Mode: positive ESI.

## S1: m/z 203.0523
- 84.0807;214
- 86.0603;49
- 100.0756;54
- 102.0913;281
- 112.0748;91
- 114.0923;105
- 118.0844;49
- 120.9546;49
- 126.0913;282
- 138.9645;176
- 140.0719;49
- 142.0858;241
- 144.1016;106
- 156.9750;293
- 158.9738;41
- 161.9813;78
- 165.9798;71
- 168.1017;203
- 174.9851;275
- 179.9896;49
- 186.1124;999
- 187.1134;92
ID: Reads as inorganic or metal-containing ion. This scan alone may not settle the call. Confidence 0.78. Eluted at 0.2 min.

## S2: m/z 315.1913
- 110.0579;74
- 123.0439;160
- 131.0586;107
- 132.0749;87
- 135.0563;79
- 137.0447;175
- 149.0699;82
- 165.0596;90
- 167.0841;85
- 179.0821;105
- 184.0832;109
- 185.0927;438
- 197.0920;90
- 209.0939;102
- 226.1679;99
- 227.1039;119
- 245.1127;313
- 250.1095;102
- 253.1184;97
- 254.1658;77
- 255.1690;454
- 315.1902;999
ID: Neutral losses: C2H4O2 to 255.1690. Fragments with one fitting formula: 123.0439 C7H7O2+. Eluted at 0.4 min.

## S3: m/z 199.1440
- 95.0594;69 "C5H7N2+"
- 109.0754;590 "C6H9N2+ loss of C4H10O2"
- 110.0817;89
- 121.0764;81 "C7H9N2+ loss of C3H10O2"
- 122.0590;70 "C7H8NO+ loss of C3H11NO"
- 122.0832;216 "C7H10N2+•"
- 123.0911;440 "C7H11N2+ loss of C3H8O2"
- 124.0949;98
- 133.0764;78 "C8H9N2+ loss of C2H10O2"
- 135.0904;69
- 136.0740;65
- 137.1072;367 "C8H13N2+ loss of C2H6O2"
- 138.0778;80
- 138.1150;225
- 151.0864;220 "C8H11N2O+ loss of C2H8O"
- 151.1230;387 "C9H15N2+ loss of CH4O2"
- 152.0923;137
- 152.1317;809
- 153.1379;371
- 163.0866;68
- 181.1336;999 "C10H17N2O+ loss of H2O"
- 182.1358;111
ID: C10H19N2O2+; most likely C10H18N2O2 as [M+H]+. No structure assigned. Class: Azoles. Confidence 0.81. Eluted at 0.5 min.

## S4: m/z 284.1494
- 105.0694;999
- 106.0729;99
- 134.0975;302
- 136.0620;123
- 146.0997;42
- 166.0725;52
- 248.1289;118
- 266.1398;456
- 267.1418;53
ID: Best ion formula, uncertain: C14H22NO5+. This scan alone may not settle the call. Eluted at 0.8 min.

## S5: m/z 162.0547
- 89.0395;135
- 116.0487;222 "C8H6N+ loss of CH2O2"
- 117.0697;51
- 143.0728;87
- 144.0445;999 "C9H6NO+ loss of H2O"
- 144.0821;204
- 145.0462;69
- 162.0543;334 "C9H8NO2+ precursor"
ID: C9H8NO2+; most likely C9H7NO2 as [M+H]+. No structure assigned. This scan alone may not settle the call. Confidence 0.92. Eluted at 1.3 min.
Possible structures for C9H7NO2 [M+H]+ (probability): 2,8-Quinolinediol, O=c1ccc2cccc(O)c2[nH]1 0.07; quinoline-2,6-diol, Oc1ccc2nc(O)ccc2c1 0.07; 2,4-Quinolinediol, Oc1cc(O)c2ccccc2n1 0.05; 1,5-isoquinolinediol, O=c1[nH]ccc2c(O)cccc12 0.05; 7-hydroxy-1H-quinolin-2-one, O=c1ccc2ccc(O)cc2[nH]1 0.03; other 0.73

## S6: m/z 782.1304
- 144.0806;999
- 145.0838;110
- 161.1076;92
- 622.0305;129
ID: Fragments with one fitting formula: 161.1076 C10H13N2+, 144.0806 C10H10N+. Eluted at 1.4 min.

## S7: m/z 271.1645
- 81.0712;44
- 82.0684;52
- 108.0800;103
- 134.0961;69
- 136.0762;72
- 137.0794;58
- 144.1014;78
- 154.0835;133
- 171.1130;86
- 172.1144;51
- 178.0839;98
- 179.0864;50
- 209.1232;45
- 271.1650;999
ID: Best ion formula, uncertain: C13H23N2O4+. This scan alone may not settle the call. Eluted at 2.3 min.

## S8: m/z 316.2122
- 81.0683;44
- 84.0803;145 "C5H10N+"
- 93.0660;48
- 102.0912;999 "C5H12NO+"
- 103.0944;47
- 115.0391;114 "C5H7O3+"
- 123.0447;65 "C7H7O2+"
- 123.1168;174 "C9H15+"
- 128.1048;91
- 137.0219;44
- 159.1116;48
- 184.1012;41
- 316.2104;202 "C16H30NO5+ precursor"
ID: C16H30NO5+; most likely C16H29NO5 as [M+H]+. No structure assigned. This scan alone may not settle the call. Confidence 0.88. Eluted at 2.5 min.
Possible structures for C16H29NO5 [M+H]+ (probability): COC(=O)CCC(=O)OCCN1C(C)(C)CC(O)CC1(C)C 0.09; CC1(C)CC(OC(=O)CCCC(=O)O)CC(C)(C)N1CCO (in silico) 0.03; COC(=O)CCC(=O)OC1CC(C)(C)N(CCO)C(C)(C)C1 (in silico) 0.03; other 0.85

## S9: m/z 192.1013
- 106.0652;86 "C7H8N+ loss of C4H6O2"
- 107.0462;104
- 107.0729;62 "C7H9N+•"
- 108.0814;180 "C7H10N+ loss of C4H4O2"
- 122.0596;102 "C7H8NO+ loss of C4H6O"
- 127.0570;36
- 129.0686;43
- 134.0591;312 "C8H8NO+ loss of C3H6O"
- 135.0441;139 "C8H7O2+ loss of C3H7N"
- 135.0637;71
- 139.0591;39
- 149.0812;37
- 150.0903;604 "C9H12NO+ loss of C2H2O"
- 151.0950;66
- 174.0882;45
- 181.0750;207
- 192.1021;999 "C11H14NO2+ precursor"
ID: Composition C11H14NO2+; not identified further. This scan alone may not settle the call. Confidence 0.93. Eluted at 2.6 min.

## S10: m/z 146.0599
- 101.0400;49
- 128.0493;999 "C9H6N+ loss of H2O"
- 129.0501;189
- 146.0594;418 "C9H8NO+ precursor"
ID: Composition C9H8NO+; not identified further. This scan alone may not settle the call. Confidence 0.98. Eluted at 3.0 min.

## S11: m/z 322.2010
- 101.0603;72 "C5H9O2+"
- 106.0653;66 "C7H8N+"
- 120.0805;49 "C8H10N+"
- 122.0585;51
- 136.0753;52 "C8H10NO+"
- 138.0903;56 "C8H12NO+"
- 164.0701;105 "C9H10NO2+"
- 176.1432;214 "C12H18N+"
- 188.1121;41
- 204.1378;999 "C13H18NO+"
- 205.1418;144
- 222.1492;324 "C13H20NO2+"
- 223.1461;93
- 233.1663;50
- 279.1701;54
- 320.1945;43
- 322.2019;653
ID: Best ion formula, uncertain: C18H28NO4+. Confidence 0.66. Eluted at 3.2 min.
Possible structures for C18H27NO4 [M+H]+ (probability): CCCCCCC1=CC(=NOC(=O)CCCOC)C(C)=CC1=O 0.12; other 0.88

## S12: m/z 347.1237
- 201.0632;68
- 213.0658;106 "C12H9N2O2+"
- 213.1039;88
- 229.0974;98 "C13H13N2O2+"
- 241.0983;94
- 243.1143;63
- 247.1407;58
- 255.0762;320 "C14H11N2O3+ loss of C3H8O3"
- 255.1136;73
- 256.0774;67
- 265.0981;84
- 269.0951;137
- 270.1019;84
- 283.1083;586 "C16H15N2O3+ loss of CH2O2 + H2O"
- 284.1135;97
- 293.0894;195 "C14H15NO6+•"
- 301.1167;104 "C16H17N2O4+ loss of CH2O2"
- 311.1027;926 "C17H15N2O4+ loss of 2 H2O"
- 312.1069;192
- 329.1125;999 "C17H17N2O5+ loss of H2O"
- 330.1172;252
- 347.1236;214 "C17H19N2O6+ precursor"
ID: C17H19N2O6+; most likely C17H18N2O6 as [M+H]+. No structure assigned. Confidence 0.86. Eluted at 3.4 min.
Possible structures for C17H18N2O6 [M+H]+ (probability): O=Cc1cc(CCC(=O)O)c(Cc2[nH]c(C=O)cc2CCC(=O)O)[nH]1 0.20; other 0.80

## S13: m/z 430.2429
- 99.0433;103 "C5H7O2+"
- 102.0900;66
- 115.0389;142 "C5H7O3+ (*C(=O)CCC(=O)OC)"
- 123.1168;115 "C9H15+"
- 159.0650;298 "C7H11O4+ (*CCOC(=O)CCC(=O)OC)"
- 216.1227;999 "C10H18NO4+"
- 217.1247;122
- 242.1389;80 "C12H20NO4+"
- 245.0718;48
- 273.1206;69
- 298.2008;46 "C16H28NO4+"
- 428.2637;44
- 430.2406;151 "C21H36NO8+ precursor"
ID: [M+H]+ of C21H35NO8, probably COC(=O)CCC(=O)OCCN1C(C)(C)CC(OC(=O)CCC(=O)OC)CC1(C)C. Confidence 0.75. Eluted at 3.5 min.
Possible structures for C21H35NO8 [M+H]+ (probability): COC(=O)CCC(=O)OCCN1C(C)(C)CC(OC(=O)CCC(=O)OC)CC1(C)C 0.75; other 0.25

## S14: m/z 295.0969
- 145.0642;83 "C10H9O+"
- 173.0606;44
- 207.0528;55
- 211.0744;328 "C14H11O2+ loss of C4H4O2"
- 219.0810;152 "C16H11O+ loss of C2H4O3"
- 221.0969;58
- 231.0753;41
- 237.0927;44
- 247.0758;999 "C17H11O2+ loss of CH4O2"
- 248.0808;239
- 249.0892;86
- 253.0875;74
- 263.0721;49
- 265.0870;80
- 267.1006;63 "C17H15O3+ loss of CO"
- 275.0718;121
- 276.0735;51
- 277.0838;158
- 293.0814;72
ID: Best ion formula, uncertain: C18H15O4+. This ion alone may not settle the call. Confidence 0.89. Eluted at 3.5 min.

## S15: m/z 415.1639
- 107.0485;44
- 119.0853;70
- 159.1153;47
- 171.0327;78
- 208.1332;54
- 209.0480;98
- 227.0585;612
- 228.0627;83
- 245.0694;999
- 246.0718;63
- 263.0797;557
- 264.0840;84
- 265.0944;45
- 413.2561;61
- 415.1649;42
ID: Fragments with one fitting formula: 119.0853 C9H11+. Formula candidates: C17H27N4O6S+ 0.09. Eluted at 3.6 min.

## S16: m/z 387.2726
- 84.0851;80
- 119.0492;59 "C8H7O+"
- 133.1019;67 "C10H13+"
- 147.1128;64 "C6H15N2O2+"
- 151.0783;59
- 178.1191;344 "C9H17NNaO+"
- 179.1225;68
- 180.1042;96
- 185.1342;53
- 196.1294;55
- 205.1312;999 "C10H18N2NaO+"
- 206.1300;85
- 223.1390;53
- 235.1529;54 "C10H20N4NaO+"
- 237.1105;69
- 251.1313;53
- 273.1078;62
- 289.1754;56
- 294.0319;57
- 322.1028;60
- 367.2040;62
- 385.2071;141
ID: Composition C20H36N4NaO2+; not identified further. This scan alone may not settle the call. Confidence 0.96. Eluted at 3.7 min.

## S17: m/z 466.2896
- 110.0723;647
- 111.0712;62
- 112.0860;69 "C5H10N3+"
- 120.0776;71
- 124.0749;61 "C7H10NO+"
- 137.0548;83 "C3H9N2O4+"
- 144.0979;73
- 145.1021;67
- 156.0775;999
- 157.0825;96
- 205.0494;67 "C11H9O4+"
- 270.1225;83
- 341.1500;72
- 355.2021;64 "C21H27N2O3+"
- 385.0402;66
- 387.0771;69
- 409.1400;69
- 420.2875;172
- 421.2737;71
- 463.2669;102
- 464.2697;248
- 466.2901;955 "C24H40N3O6+ precursor"
ID: C24H40N3O6+; most likely C24H39N3O6 as [M+H]+. No structure assigned. Class: Carboxylic acids and derivatives. This scan alone may not settle the call. Confidence 0.73. Eluted at 3.8 min.

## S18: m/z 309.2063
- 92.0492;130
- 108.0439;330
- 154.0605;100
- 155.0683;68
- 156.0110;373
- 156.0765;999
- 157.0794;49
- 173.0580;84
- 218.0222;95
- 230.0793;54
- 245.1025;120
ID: Best ion formula, uncertain: C18H29O4+. This scan alone may not settle the call. Some main peaks are unassigned, so the spectrum may be mixed. Eluted at 3.9 min.

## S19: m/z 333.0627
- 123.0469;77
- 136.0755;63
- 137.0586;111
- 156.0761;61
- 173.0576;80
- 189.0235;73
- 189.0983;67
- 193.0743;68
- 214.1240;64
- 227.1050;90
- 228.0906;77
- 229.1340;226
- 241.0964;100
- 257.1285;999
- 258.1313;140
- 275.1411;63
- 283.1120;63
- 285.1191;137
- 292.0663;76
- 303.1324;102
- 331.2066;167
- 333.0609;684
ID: Composition C12H14N4NaO4S+; not identified further. This ion alone may not settle the call. Some main peaks are unassigned, so the spectrum may be mixed. Eluted at 3.9 min.

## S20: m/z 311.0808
- 92.0493;152 "C6H6N+ (*c1ccc(N)cc1)"
- 108.0440;414 "C6H6NO+"
- 141.0523;47
- 154.0607;106 "C6H8N3O2+ (*Nc1cc(OC)nc(OC)n1)"
- 155.0689;59
- 156.0110;345 "C6H6NO2S+ (*S(=O)(=O)c1ccc(N)cc1)"
- 156.0765;999 "C6H10N3O2+ (*Nc1cc(OC)nc(OC)n1)"
- 157.0788;58
- 173.0582;92
- 218.0225;75 "C6H8N3O4S+ (*S(=O)(=O)Nc1cc(OC)nc(OC)n1)"
- 230.0794;46
- 245.1030;99 "C12H13N4O2+ loss of H2O2S"
- 311.0805;130 "C12H15N4O4S+ precursor"
ID: [M+H]+ of C12H14N4O4S, probably Sulfadimethoxine, COc1cc(NS(=O)(=O)c2ccc(N)cc2)nc(OC)n1. Class: Benzene and substituted derivatives. Confidence 0.79. Eluted at 3.9 min.
Possible structures for C12H14N4O4S [M+H]+ (probability): Sulfadimethoxine, COc1cc(NS(=O)(=O)c2ccc(N)cc2)nc(OC)n1 0.79; sulphamoprine, COc1cc(OC)nc(NS(=O)(=O)c2ccc(N)cc2)n1 0.09; Sulfadoxine, COc1ncnc(NS(=O)(=O)c2ccc(N)cc2)c1OC 0.05; other 0.07

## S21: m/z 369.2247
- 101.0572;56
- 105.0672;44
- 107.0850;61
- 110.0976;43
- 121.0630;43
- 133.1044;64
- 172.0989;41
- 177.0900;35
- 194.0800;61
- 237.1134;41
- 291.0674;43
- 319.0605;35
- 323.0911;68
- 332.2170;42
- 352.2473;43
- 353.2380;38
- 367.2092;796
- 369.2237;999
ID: Best ion formula, uncertain: C18H34NaO6+. This scan alone may not settle the call. Eluted at 3.9 min.

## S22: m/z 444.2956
- 107.0856;94 "C8H11+"
- 112.0765;120
- 118.0848;231
- 137.0467;109 "C7H7NO2+•"
- 140.0729;110
- 142.0872;344
- 144.0995;201
- 147.1158;96 "C11H15+"
- 159.1145;84
- 160.0965;999 "C7H14NO3+"
- 188.1264;95
- 228.1596;143 "C12H22NO3+"
- 238.1790;97 "C14H24NO2+"
- 258.1687;223 "C13H24NO4+"
- 259.1677;105
- 266.1725;244
- 277.0990;86
- 302.1967;654 "C15H28NO5+"
- 303.2007;111
- 441.2961;105
- 442.2636;137
- 444.2944;392 "C23H42NO7+ precursor"
ID: Composition C23H42NO7+; not identified further. This scan alone may not settle the call. Confidence 0.95. Eluted at 4.0 min.

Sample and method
Source: Ceratotherium simum simum
Instrument: maXis
Preparation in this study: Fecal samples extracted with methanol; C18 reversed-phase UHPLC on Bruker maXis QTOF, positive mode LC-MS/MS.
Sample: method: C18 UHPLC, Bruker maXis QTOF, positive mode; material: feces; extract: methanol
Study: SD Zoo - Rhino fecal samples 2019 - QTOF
Tags: rhino, transition, fecal metabolome
